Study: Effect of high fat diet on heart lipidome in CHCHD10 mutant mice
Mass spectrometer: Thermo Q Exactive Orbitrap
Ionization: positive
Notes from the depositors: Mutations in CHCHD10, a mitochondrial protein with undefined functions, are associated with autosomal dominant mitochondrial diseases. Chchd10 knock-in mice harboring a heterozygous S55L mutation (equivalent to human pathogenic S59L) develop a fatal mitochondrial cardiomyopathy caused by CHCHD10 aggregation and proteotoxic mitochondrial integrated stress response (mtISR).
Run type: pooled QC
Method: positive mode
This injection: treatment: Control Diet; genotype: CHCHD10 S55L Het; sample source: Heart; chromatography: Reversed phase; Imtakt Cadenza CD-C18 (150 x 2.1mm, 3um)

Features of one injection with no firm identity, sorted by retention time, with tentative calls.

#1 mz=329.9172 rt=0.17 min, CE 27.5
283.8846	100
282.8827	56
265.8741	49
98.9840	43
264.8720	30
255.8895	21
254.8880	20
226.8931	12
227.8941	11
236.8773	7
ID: Reads as inorganic or metal-containing ion.

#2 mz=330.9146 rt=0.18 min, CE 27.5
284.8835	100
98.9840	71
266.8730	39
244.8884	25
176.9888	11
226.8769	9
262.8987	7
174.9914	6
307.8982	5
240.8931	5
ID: Reads as inorganic or metal-containing ion. The spectrum may be mixed.

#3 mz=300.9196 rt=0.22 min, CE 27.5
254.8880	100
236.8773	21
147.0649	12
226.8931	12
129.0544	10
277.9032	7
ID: No annotation.

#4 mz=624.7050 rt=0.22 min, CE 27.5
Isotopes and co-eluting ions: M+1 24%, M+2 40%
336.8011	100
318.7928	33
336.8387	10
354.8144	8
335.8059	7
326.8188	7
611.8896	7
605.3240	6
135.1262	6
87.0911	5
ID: Reads as inorganic or metal-containing ion.

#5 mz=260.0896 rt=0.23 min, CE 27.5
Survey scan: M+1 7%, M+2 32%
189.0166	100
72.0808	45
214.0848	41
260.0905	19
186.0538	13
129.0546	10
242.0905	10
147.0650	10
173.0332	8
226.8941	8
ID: Tentative formulas, best first: C8H23NO2PS2+ (63% of fragment height). Neutral losses: CH2O2 to 214.0848. Fragments with one fitting formula: 129.0546 C6H9O3+, 72.0808 C4H10N+.

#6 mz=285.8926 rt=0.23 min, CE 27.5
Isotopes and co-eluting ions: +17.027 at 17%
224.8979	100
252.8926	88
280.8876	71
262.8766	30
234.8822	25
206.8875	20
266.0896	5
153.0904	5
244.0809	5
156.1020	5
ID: Reads as inorganic or metal-containing ion.

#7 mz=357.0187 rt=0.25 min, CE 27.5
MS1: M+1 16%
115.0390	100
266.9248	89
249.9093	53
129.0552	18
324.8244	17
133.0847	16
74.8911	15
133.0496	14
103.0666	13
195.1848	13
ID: Fragments with one fitting formula: 133.0496 C5H9O4+, 115.0390 C5H7O3+.

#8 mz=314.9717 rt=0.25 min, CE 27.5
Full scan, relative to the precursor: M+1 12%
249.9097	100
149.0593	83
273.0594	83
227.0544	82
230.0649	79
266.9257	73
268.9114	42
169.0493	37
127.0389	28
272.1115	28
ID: Unassigned.

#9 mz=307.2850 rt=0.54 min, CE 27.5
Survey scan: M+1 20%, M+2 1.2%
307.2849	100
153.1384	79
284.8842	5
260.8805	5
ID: Tentative formulas, best first: C18H35N4+ (44% of fragment height). Fragments with one fitting formula: 153.1384 C9H17N2+.

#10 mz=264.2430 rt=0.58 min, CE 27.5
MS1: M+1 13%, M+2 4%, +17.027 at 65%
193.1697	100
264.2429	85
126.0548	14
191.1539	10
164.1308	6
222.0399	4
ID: Tentative formulas, best first: C16H30N3+ (68% of fragment height). If right, neutral C16H29N3, [M+H]+. Assuming C16H30N3+: peaks explained: 193.1697 C12H21N2+, 191.1539 C12H19N2+.

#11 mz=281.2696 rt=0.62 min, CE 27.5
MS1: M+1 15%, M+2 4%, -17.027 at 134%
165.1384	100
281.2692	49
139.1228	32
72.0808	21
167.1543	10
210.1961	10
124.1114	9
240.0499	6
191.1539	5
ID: Tentative formulas, best first: C16H33N4+ (75% of fragment height). If right, neutral C16H32N4, [M+H]+. Assuming C16H33N4+: fragment formulas: 210.1961 C12H24N3+, 167.1543 C10H19N2+, 165.1384 C10H17N2+, 139.1228 C8H15N2+, 124.1114 C8H14N+, 72.0808 C4H10N+.

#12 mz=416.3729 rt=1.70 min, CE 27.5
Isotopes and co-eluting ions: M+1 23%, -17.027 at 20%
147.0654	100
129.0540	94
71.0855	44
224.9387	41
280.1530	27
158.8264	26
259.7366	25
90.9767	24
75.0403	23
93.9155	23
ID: C24H50NO4+; most likely C24H46O4 as [M+NH4]+. No structure assigned. Class: Fatty Acyls.
Candidates for C24H46O4 [M+NH4]+, with the chance of each: Dilauroyl peroxide, CCCCCCCCCCCC(=O)OOC(=O)CCCCCCCCCCC 0.30; 6-octadecoxy-6-oxohexanoic acid, CCCCCCCCCCCCCCCCCCOC(=O)CCCCC(=O)O 0.05; dinonyl hexanedioate, CCCCCCCCCOC(=O)CCCCC(=O)OCCCCCCCCC 0.05; 1-O-decyl 6-O-(6-methylheptyl) hexanedioate, CCCCCCCCCCOC(=O)CCCCC(=O)OCCCCCC(C)C 0.03; not listed 0.57
Assigned peaks: 71.0855: C5H11+; 129.0540: C6H9O3+; 147.0654: C6H11O4+

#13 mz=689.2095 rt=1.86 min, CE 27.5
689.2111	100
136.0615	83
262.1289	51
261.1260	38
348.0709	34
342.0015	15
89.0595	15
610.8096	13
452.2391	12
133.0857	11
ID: Fragments with one fitting formula: 136.0615 C5H6N5+, 133.0857 C6H13O3+, 89.0595 C4H9O2+. Often a marker: 136.0615 (protonated adenine), 89.0595 (polyethylene glycol unit); isomers are possible.

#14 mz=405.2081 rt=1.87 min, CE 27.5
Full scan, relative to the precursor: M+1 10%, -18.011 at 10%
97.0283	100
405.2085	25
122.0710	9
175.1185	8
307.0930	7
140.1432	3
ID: C15H29N6O7+; most likely C15H28N6O7 as [M+H]+. No structure assigned. A better scan would help confirm this.
Assigned peaks: 97.0283: C5H5O2+; 122.0710: C6H8N3+; 175.1185: C6H15N4O2+; 405.2085: C15H29N6O7+ (precursor)

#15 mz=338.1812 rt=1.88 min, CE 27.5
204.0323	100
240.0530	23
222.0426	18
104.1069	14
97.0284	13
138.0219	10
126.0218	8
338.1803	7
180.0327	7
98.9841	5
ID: Fragments with one fitting formula: 104.1069 C5H14NO+, 97.0284 C5H5O2+. The spectrum may be mixed.

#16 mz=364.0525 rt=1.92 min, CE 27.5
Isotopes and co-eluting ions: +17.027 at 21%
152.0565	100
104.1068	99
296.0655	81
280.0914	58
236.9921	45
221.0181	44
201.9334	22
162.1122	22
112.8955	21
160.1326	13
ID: Best ion formula, uncertain: C9H21KNNaO8P+. This ion alone may not settle the call.
Assigned peaks: 104.1068: C5H14NO+; 160.1326: C8H18NO2+; 162.1122: C7H16NO3+; 236.9921: C5H11KO6P+; 280.0914: C8H20NNaO6P+ (CHKO2 lost); 296.0655: C8H20KNO6P+ (CHNaO2 lost)

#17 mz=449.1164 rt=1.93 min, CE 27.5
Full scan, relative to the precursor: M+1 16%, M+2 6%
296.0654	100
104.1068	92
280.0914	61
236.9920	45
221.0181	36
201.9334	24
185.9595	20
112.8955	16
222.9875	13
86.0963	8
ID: Fragments with one fitting formula: 104.1068 C5H14NO+, 86.0963 C5H12N+. Often a marker: 104.1068 (choline); isomers are possible.

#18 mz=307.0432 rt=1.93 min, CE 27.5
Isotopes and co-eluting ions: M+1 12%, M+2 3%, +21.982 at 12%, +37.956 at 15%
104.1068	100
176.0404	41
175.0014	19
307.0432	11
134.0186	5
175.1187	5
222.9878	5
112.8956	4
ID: Ion formula C10H12KN4O5+; adduct and structure open. This ion alone may not settle the call.

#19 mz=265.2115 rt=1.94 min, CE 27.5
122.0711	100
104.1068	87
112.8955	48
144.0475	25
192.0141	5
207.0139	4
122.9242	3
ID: Fragments with one fitting formula: 122.0711 C6H8N3+, 104.1068 C5H14NO+. Often a marker: 104.1068 (choline); isomers are possible. The spectrum may be mixed.

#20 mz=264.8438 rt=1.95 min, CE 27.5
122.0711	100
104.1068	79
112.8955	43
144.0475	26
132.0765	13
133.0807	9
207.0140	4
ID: Unknown. The spectrum may be mixed.

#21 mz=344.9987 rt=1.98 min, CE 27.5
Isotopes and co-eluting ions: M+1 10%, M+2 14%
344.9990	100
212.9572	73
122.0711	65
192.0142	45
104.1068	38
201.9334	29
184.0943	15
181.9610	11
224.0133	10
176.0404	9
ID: Neutral losses: C5H8O4 to 212.9572. Fragments with one fitting formula: 122.0711 C6H8N3+, 104.1068 C5H14NO+. Often a marker: 104.1068 (choline); isomers are possible.

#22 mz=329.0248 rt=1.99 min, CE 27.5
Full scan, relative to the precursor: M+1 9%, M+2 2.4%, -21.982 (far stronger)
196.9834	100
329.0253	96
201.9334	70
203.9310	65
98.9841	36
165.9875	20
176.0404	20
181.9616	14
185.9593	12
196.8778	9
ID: Reads as inorganic or metal-containing ion.

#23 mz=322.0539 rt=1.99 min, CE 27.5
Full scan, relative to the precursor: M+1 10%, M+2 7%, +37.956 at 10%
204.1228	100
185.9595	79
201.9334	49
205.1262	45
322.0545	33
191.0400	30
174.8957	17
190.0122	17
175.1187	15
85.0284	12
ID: Neutral losses: C5H8O4 to 190.0122. Fragments with one fitting formula: 85.0284 C4H5O2+.

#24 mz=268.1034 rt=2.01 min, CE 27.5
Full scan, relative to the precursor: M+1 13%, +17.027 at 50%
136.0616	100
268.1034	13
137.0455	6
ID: Tentatively Adenosine, Nc1ncnc2c1ncn2C1OC(CO)C(O)C1O or a related isomer (C10H13N5O4, [M+H]+).
Candidates for C10H13N5O4 [M+H]+, with the chance of each: Adenosine, Nc1ncnc2c1ncn2C1OC(CO)C(O)C1O 0.34; 2-(hydroxymethyl)-5-(2-imino-1H-purin-9-yl)oxolane-3,4-diol, N=c1nc2c(c[nH]1)ncn2C1OC(CO)C(O)C1O 0.04; not listed 0.62
Assigned peaks: 136.0616: C5H6N5+; 137.0455: C5H5N4O+; 268.1034: C10H14N5O4+ (precursor)

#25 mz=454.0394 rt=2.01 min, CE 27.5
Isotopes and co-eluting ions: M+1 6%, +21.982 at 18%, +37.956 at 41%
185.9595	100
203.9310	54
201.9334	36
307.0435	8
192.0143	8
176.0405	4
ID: Reads as inorganic or metal-containing ion.

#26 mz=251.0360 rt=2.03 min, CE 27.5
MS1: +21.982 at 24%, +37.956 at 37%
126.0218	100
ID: Best ion formula, uncertain: C4H15N2O6S2+.
Assigned peaks: 126.0218: C2H8NO3S+

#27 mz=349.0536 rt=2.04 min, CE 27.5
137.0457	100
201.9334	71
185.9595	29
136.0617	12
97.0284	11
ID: Tentatively Inosine-5'-monophosphate, O=c1nc[nH]c2c1ncn2C1OC(COP(=O)(O)O)C(O)C1O (C10H13N4O8P, [M+H]+). The spectrum may be mixed.

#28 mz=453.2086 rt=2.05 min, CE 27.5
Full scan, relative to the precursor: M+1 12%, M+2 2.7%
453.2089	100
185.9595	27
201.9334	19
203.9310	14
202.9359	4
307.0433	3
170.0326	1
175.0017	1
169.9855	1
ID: Ion formula C18H38KO10+; adduct and structure open. This ion alone may not settle the call.

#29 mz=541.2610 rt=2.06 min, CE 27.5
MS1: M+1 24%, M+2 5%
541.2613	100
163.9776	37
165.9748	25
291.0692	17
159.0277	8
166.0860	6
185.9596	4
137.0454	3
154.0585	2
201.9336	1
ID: Ion formula C22H46KO12+; adduct and structure open. This ion alone may not settle the call.

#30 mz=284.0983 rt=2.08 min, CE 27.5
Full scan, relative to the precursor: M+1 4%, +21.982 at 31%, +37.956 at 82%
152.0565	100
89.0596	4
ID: Tentatively Guanosine, Nc1nc2c(ncn2C2OC(CO)C(O)C2O)c(=O)[nH]1 or a related isomer (C10H13N5O5, [M+H]+).
Candidates for C10H13N5O5 [M+H]+, with the chance of each: Guanosine, Nc1nc2c(ncn2C2OC(CO)C(O)C2O)c(=O)[nH]1 0.08; O=c1[nH]c(NC2OCC(O)C(O)C2O)nc2nc[nH]c12 0.06; Nc1nc2nc[nH]c2c(=O)n1C1OCC(O)C(O)C1O 0.05; not listed 0.81
Assigned peaks: 89.0596: C4H9O2+; 152.0565: C5H6N5O+
